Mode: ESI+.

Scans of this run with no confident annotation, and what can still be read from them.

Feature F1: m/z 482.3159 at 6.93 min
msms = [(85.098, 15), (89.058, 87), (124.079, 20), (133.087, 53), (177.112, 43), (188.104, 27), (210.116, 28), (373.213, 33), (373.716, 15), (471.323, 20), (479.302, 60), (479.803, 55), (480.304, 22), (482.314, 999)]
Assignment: No annotation.

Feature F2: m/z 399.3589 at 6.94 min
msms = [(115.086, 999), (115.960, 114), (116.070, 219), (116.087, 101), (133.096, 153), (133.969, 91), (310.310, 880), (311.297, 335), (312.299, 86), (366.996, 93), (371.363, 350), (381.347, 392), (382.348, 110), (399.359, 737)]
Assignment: Neutral losses: H2O to 381.347, CO to 371.363. Formula candidates: C23H47N2O3+, score 0.92. The first would be C23H46N2O3 as [M+H]+. Under C23H47N2O3+: main product ions: 381.347 C23H45N2O2+, 371.363 C22H47N2O2+, 310.310 C20H40NO+, 133.096 C5H13N2O2+, 116.070 C5H10NO2+, 115.086 C5H11N2O+.

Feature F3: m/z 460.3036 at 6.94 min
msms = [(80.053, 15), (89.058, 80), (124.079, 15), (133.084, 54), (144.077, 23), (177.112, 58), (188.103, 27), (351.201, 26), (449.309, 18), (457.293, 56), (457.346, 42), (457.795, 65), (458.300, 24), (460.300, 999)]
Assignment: Fragments with one fitting formula: 144.077 C5H10N3O2+.

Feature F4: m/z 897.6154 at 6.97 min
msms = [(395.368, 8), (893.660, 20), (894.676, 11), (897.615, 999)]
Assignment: Ion formula probably C44H90NaO16+. This ion alone may not settle the call.

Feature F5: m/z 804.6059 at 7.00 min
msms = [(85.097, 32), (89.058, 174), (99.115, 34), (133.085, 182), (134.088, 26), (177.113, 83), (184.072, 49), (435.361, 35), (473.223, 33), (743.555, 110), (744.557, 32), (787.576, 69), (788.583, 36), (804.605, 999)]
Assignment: Ion formula probably C40H86NO14+. This scan alone may not settle the call.

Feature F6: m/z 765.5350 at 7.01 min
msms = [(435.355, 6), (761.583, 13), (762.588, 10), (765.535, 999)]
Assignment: Ion formula probably C38H78NaO13+. This ion alone may not settle the call.

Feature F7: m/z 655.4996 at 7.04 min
msms = [(85.099, 74), (89.058, 498), (117.090, 58, "C6H13O2+"), (133.085, 532, "C6H13O3+"), (177.112, 413, "C8H17O4+"), (221.139, 166, "C10H21O5+"), (265.168, 105), (285.280, 208), (286.283, 60), (309.190, 68, "C14H29O7+"), (329.307, 189), (353.216, 54, "C16H33O8+"), (459.278, 140, "C20H43O11+ loss of C14H28"), (655.499, 999, "precursor")]
Assignment: Ion formula probably C34H71O11+. This scan alone may not settle the call. (p = 0.81).
Possible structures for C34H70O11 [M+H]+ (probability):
- 0.27 CCCCCCCCCCCCCCOCCOCCOCCOCCOCCOCCOCCOCCOCCOCCO
- 0.73 other

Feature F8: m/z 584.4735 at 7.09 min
msms = [(85.099, 35), (89.058, 184), (117.090, 22), (133.085, 148, "C6H13O3+"), (177.113, 96), (197.228, 23), (285.280, 51, "C18H37O2+"), (329.304, 39), (371.228, 59, "C16H35O9+"), (523.421, 33, "C28H59O8+ loss of C2H7NO"), (567.446, 552, "C30H63O9+ loss of NH3"), (568.450, 190), (569.452, 33), (584.473, 999, "precursor")]
Assignment: [M+NH4]+ of C30H62O9; a weak lead is CCCCCCCCCCCCCCOCCOCCOCCOCCOCCOCCOCCOCCO or something close to it. This scan alone may not settle the call. (p = 0.62).
Possible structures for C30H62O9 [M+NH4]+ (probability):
- 0.62 CCCCCCCCCCCCCCOCCOCCOCCOCCOCCOCCOCCOCCO
- 0.38 other

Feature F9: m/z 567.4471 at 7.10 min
msms = [(85.098, 94), (89.058, 658), (117.090, 118, "C6H13O2+"), (133.086, 750, "C6H13O3+"), (177.111, 388, "C8H17O4+"), (178.116, 69), (197.226, 100, "C14H29+"), (221.138, 154, "C10H21O5+"), (241.252, 84, "C16H33O+"), (285.279, 246, "C18H37O2+"), (329.307, 187), (371.228, 263, "C16H35O9+ loss of C14H28"), (533.314, 110), (567.449, 999, "precursor")]
Assignment: Ion C30H63O9+, likely [M+H]+ of C30H62O9; structure open. This scan alone may not settle the call. (p = 0.77).
Possible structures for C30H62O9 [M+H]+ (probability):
- 0.32 CCCCCCCCCCCCCCOCCOCCOCCOCCOCCOCCOCCOCCO
- 0.68 other

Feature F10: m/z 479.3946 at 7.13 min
msms = [(85.099, 148), (89.058, 999), (127.148, 81, "C9H19+"), (133.085, 937), (134.089, 66), (177.112, 442), (197.226, 121, "C14H29+"), (221.138, 93), (239.148, 71, "C10H23O6+"), (241.253, 98, "C16H33O+"), (283.176, 523, "C12H27O7+ loss of C14H28"), (285.279, 234, "C18H37O2+ loss of C8H18O5"), (329.305, 107, "C20H41O3+ loss of C6H14O4"), (479.394, 983, "precursor")]
Assignment: Ion C26H55O7+, likely [M+H]+ of C26H54O7; structure open. (p = 0.99).
Possible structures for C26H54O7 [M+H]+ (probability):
- 0.47 3,6,9,12,15,18-Hexaoxadotriacontan-1-ol, CCCCCCCCCCCCCCOCCOCCOCCOCCOCCOCCO
- 0.53 other

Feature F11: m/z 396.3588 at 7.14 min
msms = [(113.070, 589), (114.073, 36), (129.065, 29), (130.097, 612, "C5H12N3O+"), (131.100, 34), (310.312, 45), (396.359, 999, "precursor")]
Assignment: Ion formula probably C23H46N3O2+. This scan alone may not settle the call. (p = 0.79)

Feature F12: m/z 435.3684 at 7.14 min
msms = [(85.099, 110), (89.058, 672), (99.115, 62), (133.085, 624), (134.089, 44), (151.096, 60, "C6H15O4+"), (177.112, 224), (195.123, 53), (197.226, 112, "C14H29+"), (239.149, 490, "C10H23O6+ loss of C14H28"), (240.152, 46), (285.279, 118, "C18H37O2+ loss of C6H14O4"), (329.305, 58, "C20H41O3+ loss of C4H10O3"), (435.368, 999, "precursor")]
Assignment: Ion C24H51O6+, likely [M+H]+ of C24H50O6; structure open. Likely class: Organooxygen compounds. (p = 0.99).
Possible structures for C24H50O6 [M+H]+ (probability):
- 0.47 CCCCCCCCCCCCCCOCCOCCOCCOCCOCCO
- 0.53 other

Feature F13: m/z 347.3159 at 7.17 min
msms = [(85.099, 137), (89.058, 731), (90.062, 33), (99.115, 40), (107.071, 49, "C4H11O3+"), (113.130, 33), (127.149, 32), (133.086, 346), (134.089, 38), (151.096, 999, "C6H15O4+ loss of C14H28"), (152.100, 67), (197.229, 51), (285.277, 31), (347.316, 208, "precursor")]
Assignment: Ion C20H43O4+, likely [M+H]+ of C20H42O4; structure open. This scan alone may not settle the call. (p = 0.88).
Possible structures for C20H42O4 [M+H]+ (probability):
- 0.35 2-[2-(2-tetradecoxyethoxy)ethoxy]ethanol, CCCCCCCCCCCCCCOCCOCCOCCO
- 0.03 2-[2-(2-tetradecan-5-yloxyethoxy)ethoxy]ethanol, CCCCCCCCCC(CCCC)OCCOCCOCCO
- 0.62 other

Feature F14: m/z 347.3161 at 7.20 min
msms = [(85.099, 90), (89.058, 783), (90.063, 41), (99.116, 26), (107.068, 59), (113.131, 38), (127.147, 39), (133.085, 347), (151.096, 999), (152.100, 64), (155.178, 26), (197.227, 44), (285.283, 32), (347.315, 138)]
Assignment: The ion is C20H43O4+. This scan alone may not settle the call.

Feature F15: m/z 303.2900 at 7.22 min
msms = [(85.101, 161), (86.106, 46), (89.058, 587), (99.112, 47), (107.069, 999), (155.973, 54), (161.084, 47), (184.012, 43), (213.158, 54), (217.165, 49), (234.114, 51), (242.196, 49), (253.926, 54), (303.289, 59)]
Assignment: Ion formula probably C18H39O3+. This scan alone may not settle the call. Much of the strong signal is not assigned to this ion.

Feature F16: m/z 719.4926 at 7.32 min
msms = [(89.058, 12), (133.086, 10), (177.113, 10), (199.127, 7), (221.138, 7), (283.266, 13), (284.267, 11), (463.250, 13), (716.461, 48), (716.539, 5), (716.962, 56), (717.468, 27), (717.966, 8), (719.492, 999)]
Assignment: Ion formula probably C36H72NaO12+.

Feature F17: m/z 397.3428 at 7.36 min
msms = [(113.070, 48, "C5H9N2O+"), (114.054, 376, "C5H8NO2+"), (115.057, 21), (131.081, 999, "C5H11N2O2+"), (132.084, 49), (397.343, 928, "precursor")]
Assignment: Ion C23H45N2O3+, likely [M+H]+ of C23H44N2O3; structure open. (p = 0.79).
Possible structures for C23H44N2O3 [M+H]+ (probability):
- 0.16 CCCCCCCCCCCCCCCCCC(=O)NCCN1CCOC1=O (in silico)
- 0.84 other

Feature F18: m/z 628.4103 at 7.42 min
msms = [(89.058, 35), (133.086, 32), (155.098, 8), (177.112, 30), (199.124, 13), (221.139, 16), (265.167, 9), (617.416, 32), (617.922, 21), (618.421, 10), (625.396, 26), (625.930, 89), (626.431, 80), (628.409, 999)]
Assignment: Ion formula probably C30H62NO10S+. This scan alone may not settle the call.

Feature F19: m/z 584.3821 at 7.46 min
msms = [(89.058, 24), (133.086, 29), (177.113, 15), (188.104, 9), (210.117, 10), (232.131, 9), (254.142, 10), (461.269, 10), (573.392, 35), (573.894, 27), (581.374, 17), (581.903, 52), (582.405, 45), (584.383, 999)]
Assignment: Fragments with one fitting formula: 133.086 C6H13O3+. Possible markers: 133.086 (polyethylene glycol unit).

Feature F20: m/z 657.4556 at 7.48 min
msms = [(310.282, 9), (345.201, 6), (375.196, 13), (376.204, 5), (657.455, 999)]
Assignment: Ion formula probably C34H66NaO10+. This scan alone may not settle the call.

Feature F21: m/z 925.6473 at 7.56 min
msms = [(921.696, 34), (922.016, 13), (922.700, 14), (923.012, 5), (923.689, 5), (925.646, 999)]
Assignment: Ion formula probably C46H94NaO16+. This ion alone may not settle the call.

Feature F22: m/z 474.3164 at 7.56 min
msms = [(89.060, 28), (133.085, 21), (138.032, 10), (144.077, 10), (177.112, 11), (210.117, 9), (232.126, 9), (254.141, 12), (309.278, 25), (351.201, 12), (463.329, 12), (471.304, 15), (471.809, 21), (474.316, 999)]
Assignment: Fragments with one fitting formula: 144.077 C5H10N3O2+, 89.060 C4H9O2+. Possible markers: 89.060 (polyethylene glycol unit).

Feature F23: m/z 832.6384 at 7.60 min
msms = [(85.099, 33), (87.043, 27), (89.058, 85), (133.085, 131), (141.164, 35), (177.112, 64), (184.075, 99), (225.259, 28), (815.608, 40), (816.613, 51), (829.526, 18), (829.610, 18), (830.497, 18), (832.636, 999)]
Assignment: Neutral losses: NH3 to 815.608.

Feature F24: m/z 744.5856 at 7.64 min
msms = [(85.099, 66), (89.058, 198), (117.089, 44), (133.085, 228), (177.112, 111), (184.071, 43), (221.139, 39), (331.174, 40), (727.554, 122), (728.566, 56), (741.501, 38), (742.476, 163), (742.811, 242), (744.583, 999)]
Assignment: Ion formula probably C38H82NO12+. This scan alone may not settle the call.

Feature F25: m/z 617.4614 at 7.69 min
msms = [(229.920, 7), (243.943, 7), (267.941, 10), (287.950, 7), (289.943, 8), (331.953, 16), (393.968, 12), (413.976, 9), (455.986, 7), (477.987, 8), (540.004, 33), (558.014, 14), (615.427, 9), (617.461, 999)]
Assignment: The ion is C32H66NaO9+. This ion alone may not settle the call.

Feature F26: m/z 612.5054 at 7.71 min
msms = [(85.100, 51), (89.057, 147), (117.088, 26), (133.086, 185), (177.111, 45), (221.136, 24), (313.308, 28, "C20H41O2+"), (357.337, 24), (371.228, 64, "C16H35O9+"), (595.477, 478, "C32H67O9+ loss of NH3"), (596.481, 152), (597.489, 24), (610.446, 29), (612.504, 999, "precursor")]
Assignment: [M+NH4]+ of C32H66O9; a weak lead is CCCCCCCCCCCCCCCCOCCOCCOCCOCCOCCOCCOCCOCCO or something close to it. (p = 0.51).
Possible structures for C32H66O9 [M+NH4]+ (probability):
- 0.51 CCCCCCCCCCCCCCCCOCCOCCOCCOCCOCCOCCOCCOCCO
- 0.49 other

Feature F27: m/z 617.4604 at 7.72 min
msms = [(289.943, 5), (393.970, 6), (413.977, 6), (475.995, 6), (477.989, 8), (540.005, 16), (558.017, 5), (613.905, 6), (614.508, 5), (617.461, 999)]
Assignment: The ion is C32H66NaO9+. This ion alone may not settle the call.

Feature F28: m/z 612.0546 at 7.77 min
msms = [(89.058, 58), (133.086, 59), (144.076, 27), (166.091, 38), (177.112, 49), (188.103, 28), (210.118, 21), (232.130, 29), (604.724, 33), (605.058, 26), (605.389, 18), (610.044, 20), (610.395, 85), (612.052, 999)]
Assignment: Fragments with one fitting formula: 144.076 C5H10N3O2+, 133.086 C6H13O3+. Possible markers: 133.086 (polyethylene glycol unit).

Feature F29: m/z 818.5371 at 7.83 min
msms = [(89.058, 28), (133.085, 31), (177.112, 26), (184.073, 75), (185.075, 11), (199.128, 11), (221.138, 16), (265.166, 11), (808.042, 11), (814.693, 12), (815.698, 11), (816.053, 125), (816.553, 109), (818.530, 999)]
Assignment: Ion formula probably C46H77NO9P+. This scan alone may not settle the call.
